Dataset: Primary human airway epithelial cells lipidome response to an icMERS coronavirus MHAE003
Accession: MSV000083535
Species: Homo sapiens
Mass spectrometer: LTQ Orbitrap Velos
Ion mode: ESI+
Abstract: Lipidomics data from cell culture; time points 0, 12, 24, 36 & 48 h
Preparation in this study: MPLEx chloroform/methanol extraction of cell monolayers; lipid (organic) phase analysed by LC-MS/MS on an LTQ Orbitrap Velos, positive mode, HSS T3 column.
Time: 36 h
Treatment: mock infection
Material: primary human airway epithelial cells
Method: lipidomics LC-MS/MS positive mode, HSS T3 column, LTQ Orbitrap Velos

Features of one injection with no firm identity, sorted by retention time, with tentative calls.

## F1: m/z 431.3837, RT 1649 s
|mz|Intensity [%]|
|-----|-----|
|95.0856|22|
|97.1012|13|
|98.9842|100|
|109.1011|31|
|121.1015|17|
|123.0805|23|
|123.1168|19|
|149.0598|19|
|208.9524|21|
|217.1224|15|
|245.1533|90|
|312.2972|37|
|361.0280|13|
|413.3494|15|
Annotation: Small ions: 123.1168 C9H15+, 121.1015 C9H13+, 109.1011 C8H13+, 97.1012 C7H13+, 95.0856 C7H11+. No formula scored well. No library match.

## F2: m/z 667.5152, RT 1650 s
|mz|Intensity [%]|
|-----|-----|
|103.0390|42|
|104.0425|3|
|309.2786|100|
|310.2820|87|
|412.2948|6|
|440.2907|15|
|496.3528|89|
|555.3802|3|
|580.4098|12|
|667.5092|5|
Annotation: Reads as inorganic or metal-containing ion. A better scan would help confirm this. Confidence 0.75.

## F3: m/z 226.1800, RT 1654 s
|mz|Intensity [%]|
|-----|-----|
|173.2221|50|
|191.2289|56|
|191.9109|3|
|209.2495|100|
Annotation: Composition C13H24NO2+; not identified further. A better scan would help confirm this. Much of the strong signal is not assigned to this ion.

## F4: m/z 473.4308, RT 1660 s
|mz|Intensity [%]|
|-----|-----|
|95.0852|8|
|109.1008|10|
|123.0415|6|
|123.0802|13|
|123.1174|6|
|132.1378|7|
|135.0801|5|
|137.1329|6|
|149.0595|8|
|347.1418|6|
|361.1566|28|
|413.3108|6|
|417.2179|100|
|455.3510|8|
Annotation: Small ions: 137.1329 C10H17+, 132.1378 C7H18NO+, 123.1174 C9H15+, 109.1008 C8H13+, 95.0852 C7H11+. No formula scored well. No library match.

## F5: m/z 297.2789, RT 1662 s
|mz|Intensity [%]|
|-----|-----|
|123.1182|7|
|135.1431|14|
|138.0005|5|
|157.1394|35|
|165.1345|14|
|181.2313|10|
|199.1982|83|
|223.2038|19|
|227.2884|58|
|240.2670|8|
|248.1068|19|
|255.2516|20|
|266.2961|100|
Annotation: Composition C19H37O2+; not identified further. A better scan would help confirm this. Much of the strong signal is not assigned to this ion.

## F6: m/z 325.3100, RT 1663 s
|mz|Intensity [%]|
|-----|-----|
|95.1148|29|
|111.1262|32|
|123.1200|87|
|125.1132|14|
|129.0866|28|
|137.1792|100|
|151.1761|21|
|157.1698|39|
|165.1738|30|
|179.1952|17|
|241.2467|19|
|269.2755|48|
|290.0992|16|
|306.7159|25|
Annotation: Composition C21H41O2+; not identified further. A better scan would help confirm this. Much of the strong signal is not assigned to this ion.

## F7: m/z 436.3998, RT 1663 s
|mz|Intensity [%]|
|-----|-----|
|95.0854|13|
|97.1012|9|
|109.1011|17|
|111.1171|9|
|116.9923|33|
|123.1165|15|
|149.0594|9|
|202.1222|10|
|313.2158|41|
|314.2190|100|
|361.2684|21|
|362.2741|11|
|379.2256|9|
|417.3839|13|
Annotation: Small ions: 123.1165 C9H15+, 111.1171 C8H15+, 109.1011 C8H13+, 97.1012 C7H13+, 95.0854 C7H11+. No formula scored well. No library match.

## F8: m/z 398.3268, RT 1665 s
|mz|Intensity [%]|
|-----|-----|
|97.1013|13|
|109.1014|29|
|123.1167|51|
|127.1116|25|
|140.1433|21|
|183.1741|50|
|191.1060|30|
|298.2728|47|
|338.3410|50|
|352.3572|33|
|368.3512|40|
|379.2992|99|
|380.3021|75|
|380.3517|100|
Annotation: Small ions: 140.1433 C9H18N+, 123.1167 C9H15+, 109.1014 C8H13+, 97.1013 C7H13+. No formula scored well. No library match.

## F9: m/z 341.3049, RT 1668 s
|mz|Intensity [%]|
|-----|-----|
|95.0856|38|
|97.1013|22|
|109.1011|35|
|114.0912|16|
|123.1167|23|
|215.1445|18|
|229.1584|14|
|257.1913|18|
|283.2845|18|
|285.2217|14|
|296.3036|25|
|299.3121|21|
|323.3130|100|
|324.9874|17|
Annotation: Tentative composition C21H41O3+.

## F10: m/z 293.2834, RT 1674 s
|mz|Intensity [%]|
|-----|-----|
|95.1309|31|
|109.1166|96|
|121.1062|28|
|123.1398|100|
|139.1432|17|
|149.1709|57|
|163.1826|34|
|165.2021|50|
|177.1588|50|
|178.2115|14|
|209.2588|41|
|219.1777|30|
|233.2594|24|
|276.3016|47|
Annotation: Composition C20H37O+; not identified further. A better scan would help confirm this. Much of the strong signal is not assigned to this ion.

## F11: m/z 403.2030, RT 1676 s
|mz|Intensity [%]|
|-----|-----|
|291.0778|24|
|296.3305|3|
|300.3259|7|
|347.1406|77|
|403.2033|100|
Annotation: Tentative composition C23H32O4P+. Confidence 0.67.
Ranked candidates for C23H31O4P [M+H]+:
- Cc1cc2c(c(C(C)(C)C)c1)OP(=O)(O)Oc1c(cc(C)cc1C(C)(C)C)C2 (0.46)
- something else (0.54)
Fragment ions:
- m/z 291.0778 C15H16O4P+
- m/z 347.1406 C19H24O4P+ loss of C4H8
- m/z 403.2033 C23H32O4P+ (precursor)

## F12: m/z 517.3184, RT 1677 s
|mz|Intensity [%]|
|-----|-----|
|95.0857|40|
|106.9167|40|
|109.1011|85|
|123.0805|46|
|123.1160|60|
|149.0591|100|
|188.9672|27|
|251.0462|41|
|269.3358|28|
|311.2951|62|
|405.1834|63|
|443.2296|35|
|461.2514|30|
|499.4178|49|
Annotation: Small ions: 109.1011 C8H13+, 95.0857 C7H11+. No formula scored well. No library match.

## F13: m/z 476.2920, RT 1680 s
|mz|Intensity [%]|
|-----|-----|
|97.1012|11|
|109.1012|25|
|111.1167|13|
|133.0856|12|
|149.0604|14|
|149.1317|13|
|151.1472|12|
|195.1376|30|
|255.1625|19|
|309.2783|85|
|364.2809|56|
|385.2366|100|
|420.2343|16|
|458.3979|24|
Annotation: Small ions: 111.1167 C8H15+, 109.1012 C8H13+, 97.1012 C7H13+. No formula scored well. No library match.

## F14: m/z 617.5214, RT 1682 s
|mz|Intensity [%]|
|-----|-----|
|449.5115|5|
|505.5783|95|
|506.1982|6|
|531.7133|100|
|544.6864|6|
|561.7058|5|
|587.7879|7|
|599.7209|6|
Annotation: Reads as inorganic or metal-containing ion. A better scan would help confirm this. Confidence 0.78.

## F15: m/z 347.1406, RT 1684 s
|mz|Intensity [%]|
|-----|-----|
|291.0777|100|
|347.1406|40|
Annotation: Tentative composition C19H24O4P+. May be an in-source fragment. Confidence 0.58.
Fragment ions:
- m/z 291.0777 C15H16O4P+ loss of C4H8
- m/z 347.1406 C19H24O4P+ (precursor)

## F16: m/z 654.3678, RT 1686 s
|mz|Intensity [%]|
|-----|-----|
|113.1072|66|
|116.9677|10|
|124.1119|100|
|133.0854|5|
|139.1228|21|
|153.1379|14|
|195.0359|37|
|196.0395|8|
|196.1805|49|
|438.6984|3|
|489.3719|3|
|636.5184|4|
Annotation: Small ions: 139.1228 C8H15N2+, 124.1119 C8H14N+, 113.1072 C6H13N2+. No formula scored well. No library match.

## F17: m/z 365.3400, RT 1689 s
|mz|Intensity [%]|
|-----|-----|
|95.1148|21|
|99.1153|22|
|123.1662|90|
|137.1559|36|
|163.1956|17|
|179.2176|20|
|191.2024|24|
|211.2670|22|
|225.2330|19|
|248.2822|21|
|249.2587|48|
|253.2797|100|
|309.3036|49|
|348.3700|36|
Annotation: Composition C24H45O2+; not identified further. A better scan would help confirm this. Much of the strong signal is not assigned to this ion.

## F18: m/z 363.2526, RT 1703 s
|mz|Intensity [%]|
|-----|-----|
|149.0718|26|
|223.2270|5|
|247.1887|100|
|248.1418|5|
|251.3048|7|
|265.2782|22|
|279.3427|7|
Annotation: Likely formula C22H34O4 ([M+H]+, ion C22H35O4+). Likely class: Benzene and substituted derivatives. A better scan would help confirm this. Confidence 0.91.
Fragment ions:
- m/z 247.1887 C13H27O4+

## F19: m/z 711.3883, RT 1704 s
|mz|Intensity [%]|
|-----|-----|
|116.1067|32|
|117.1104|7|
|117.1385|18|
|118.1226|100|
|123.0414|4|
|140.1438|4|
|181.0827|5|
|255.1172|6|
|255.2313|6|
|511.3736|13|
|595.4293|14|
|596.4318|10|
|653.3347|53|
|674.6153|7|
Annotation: Small ions: 118.1226 C6H16NO+, 117.1385 C6H17N2+. No formula scored well. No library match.

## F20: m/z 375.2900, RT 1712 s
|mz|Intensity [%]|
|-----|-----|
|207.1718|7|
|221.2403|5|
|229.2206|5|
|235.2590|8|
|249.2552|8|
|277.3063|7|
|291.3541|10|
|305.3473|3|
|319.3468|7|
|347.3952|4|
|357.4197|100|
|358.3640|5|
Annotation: Tentative composition C24H39O3+. A better scan would help confirm this. Much of the strong signal is not assigned to this ion.

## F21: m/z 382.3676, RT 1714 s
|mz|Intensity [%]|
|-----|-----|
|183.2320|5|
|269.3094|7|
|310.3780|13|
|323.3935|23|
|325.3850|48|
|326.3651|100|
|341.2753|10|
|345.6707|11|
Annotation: Composition C24H48NO2+; not identified further. A better scan would help confirm this.

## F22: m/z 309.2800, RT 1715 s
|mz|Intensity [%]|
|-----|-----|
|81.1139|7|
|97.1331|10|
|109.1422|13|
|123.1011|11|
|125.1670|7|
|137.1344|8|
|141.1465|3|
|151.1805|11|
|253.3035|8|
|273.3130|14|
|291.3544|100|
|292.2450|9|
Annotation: Composition C20H37O2+; not identified further. A better scan would help confirm this. Much of the strong signal is not assigned to this ion.

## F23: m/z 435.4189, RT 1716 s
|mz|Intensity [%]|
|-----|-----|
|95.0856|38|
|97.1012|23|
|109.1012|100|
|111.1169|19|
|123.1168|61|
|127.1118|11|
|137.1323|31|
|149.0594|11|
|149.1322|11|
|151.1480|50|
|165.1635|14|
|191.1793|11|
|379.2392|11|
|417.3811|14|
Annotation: Ranked ion formulas (unconfirmed): C29H55O2+ 0.50. Under C29H55O2+: fragment formulas: 191.1793 C14H23+, 165.1635 C12H21+, 151.1480 C11H19+, 149.1322 C11H17+, 137.1323 C10H17+, 127.1118 C8H15O+, 123.1168 C9H15+, 111.1169 C8H15+, 109.1012 C8H13+, 97.1012 C7H13+, 95.0856 C7H11+. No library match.

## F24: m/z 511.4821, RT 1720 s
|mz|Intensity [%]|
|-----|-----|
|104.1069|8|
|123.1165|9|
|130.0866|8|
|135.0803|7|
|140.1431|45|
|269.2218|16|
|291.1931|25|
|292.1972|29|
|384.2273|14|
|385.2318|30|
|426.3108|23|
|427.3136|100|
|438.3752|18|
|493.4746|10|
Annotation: Small ions: 140.1431 C9H18N+, 123.1165 C9H15+, 104.1069 C5H14NO+. No formula scored well. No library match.

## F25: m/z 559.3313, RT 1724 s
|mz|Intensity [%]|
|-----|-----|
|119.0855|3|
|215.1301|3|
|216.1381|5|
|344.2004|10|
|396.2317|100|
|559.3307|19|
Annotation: Ranked ion formulas (unconfirmed): C26H47N4O9+ 0.27; C38H43N2O2+ 0.19. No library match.

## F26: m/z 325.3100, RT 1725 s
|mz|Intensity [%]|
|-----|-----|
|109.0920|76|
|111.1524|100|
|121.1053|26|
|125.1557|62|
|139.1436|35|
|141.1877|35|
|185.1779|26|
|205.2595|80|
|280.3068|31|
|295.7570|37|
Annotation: Composition C21H41O2+; not identified further. A better scan would help confirm this. Much of the strong signal is not assigned to this ion.

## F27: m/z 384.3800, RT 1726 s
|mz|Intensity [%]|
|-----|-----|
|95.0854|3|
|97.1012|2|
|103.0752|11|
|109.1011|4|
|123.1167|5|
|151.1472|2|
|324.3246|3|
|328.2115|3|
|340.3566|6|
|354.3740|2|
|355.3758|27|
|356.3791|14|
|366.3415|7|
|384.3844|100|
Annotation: Tentative composition C24H50NO2+. A better scan would help confirm this.

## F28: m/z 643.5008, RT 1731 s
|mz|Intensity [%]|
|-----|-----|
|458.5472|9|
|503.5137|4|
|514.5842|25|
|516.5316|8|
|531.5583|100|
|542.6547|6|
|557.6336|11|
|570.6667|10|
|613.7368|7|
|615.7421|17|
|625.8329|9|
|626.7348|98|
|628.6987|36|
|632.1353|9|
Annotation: Reads as inorganic or metal-containing ion. A better scan would help confirm this. Confidence 0.78.

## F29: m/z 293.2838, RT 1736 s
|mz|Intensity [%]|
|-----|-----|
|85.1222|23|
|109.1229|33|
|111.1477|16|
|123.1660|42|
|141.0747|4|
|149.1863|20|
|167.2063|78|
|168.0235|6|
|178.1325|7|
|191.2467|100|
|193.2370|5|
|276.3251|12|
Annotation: Composition C20H37O+; not identified further. A better scan would help confirm this. Much of the strong signal is not assigned to this ion.
